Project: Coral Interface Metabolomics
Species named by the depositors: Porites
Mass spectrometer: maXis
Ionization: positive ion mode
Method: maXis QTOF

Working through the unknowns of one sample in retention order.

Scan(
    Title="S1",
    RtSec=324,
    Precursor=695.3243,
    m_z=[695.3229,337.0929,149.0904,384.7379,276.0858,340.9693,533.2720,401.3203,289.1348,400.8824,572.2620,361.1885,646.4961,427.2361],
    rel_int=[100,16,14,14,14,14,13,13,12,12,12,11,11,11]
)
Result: Tentative composition C33H52NaO14+. A better scan would help confirm this.

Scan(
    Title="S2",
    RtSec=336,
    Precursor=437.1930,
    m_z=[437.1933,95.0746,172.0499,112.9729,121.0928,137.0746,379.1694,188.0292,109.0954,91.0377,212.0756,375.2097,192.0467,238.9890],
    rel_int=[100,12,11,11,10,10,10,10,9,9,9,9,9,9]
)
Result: Tentative composition C24H30NaO6+. Another ion of the same compound would help confirm this.

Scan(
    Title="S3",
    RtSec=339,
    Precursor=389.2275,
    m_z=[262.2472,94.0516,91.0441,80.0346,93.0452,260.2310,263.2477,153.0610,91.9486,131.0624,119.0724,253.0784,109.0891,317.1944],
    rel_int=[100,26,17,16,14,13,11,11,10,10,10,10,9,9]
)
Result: Small ions: 93.0452 C5H5N2+.
